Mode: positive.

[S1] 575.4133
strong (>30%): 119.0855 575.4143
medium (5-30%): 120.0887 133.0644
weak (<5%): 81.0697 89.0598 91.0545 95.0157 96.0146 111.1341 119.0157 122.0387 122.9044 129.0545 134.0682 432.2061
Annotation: Ion C29H60NaO9+, likely [M+Na]+ of C29H60O9; structure open. This ion alone may not settle the call. (p = 0.79). RT = 431 s.
Fragment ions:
  119.0855 = C9H11+
  133.0644 = C9H9O+
  575.4143 = precursor

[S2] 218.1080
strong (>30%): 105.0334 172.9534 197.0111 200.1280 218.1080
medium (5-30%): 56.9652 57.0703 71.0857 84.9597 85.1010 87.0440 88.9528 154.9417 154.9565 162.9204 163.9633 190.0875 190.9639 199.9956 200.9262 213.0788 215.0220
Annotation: No annotation. RT = 368 s

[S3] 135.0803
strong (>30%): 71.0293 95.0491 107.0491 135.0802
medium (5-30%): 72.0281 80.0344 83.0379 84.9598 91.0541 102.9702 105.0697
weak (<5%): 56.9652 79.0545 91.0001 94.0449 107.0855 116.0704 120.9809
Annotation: Ion formula C9H11O+; adduct and structure open. RT = 437 s

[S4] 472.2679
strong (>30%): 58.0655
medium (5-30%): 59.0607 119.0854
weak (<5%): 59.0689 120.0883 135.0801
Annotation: By mass alone: 119.0854 C9H11+, 59.0607 C2H7N2+, 58.0655 C3H8N+. RT = 329 s

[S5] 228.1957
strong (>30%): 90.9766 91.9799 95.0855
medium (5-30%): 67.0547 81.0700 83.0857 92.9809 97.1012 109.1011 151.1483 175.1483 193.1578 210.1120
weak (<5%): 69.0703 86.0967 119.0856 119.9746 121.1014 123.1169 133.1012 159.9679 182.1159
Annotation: Tentative composition C13H26NO2+. RT = 485 s

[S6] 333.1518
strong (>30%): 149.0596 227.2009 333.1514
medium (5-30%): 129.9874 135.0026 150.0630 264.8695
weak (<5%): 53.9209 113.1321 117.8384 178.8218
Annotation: Tentative composition C18H22NO5+. The selected precursor is its M+1 isotope peak. RT = 474 s

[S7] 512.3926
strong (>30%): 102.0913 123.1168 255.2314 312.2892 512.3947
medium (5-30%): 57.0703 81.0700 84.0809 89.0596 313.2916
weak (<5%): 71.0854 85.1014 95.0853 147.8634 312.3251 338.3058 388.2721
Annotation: Ion C29H54NO6+, likely [M+H]+ of C29H53NO6; structure open. (p = 0.76). RT = 415 s.
Chance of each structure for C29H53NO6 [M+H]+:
  CCCCCCCCCCCCCC(=O)OCCN1C(C)(C)CC(OC(=O)CCC(=O)O)CC1(C)C (in silico) 0.17
  something else 0.83
Fragment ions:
  57.0703 = C4H9+
  81.0700 = C6H9+
  84.0809 = C5H10N+
  102.0913 = C5H12NO+
  123.1168 = C9H15+
  255.2314 = C16H31O2+
  312.2892 = C19H38NO2+
  312.3251 = C20H42NO+
  512.3947 = precursor

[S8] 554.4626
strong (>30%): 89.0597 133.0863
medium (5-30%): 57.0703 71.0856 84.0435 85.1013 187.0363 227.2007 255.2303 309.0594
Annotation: [M+NH4]+ of C29H60O8; a weak lead is CCCCCCCCCCCCCCCOCCOCCOCCOCCOCCOCCOCCO or something close to it. (p = 0.61). RT = 482 s.
Chance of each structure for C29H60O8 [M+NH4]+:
  CCCCCCCCCCCCCCCOCCOCCOCCOCCOCCOCCOCCO 0.61
  something else 0.39
Fragment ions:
  57.0703 = C4H9+
  71.0856 = C5H11+
  85.1013 = C6H13+
  227.2007 = C14H27O2+

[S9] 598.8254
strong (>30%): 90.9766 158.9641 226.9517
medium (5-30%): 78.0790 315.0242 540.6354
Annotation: Reads as inorganic or metal-containing ion. (p = 0.80). RT = 568 s

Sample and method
Mass spectrometer: Q Exactive
Study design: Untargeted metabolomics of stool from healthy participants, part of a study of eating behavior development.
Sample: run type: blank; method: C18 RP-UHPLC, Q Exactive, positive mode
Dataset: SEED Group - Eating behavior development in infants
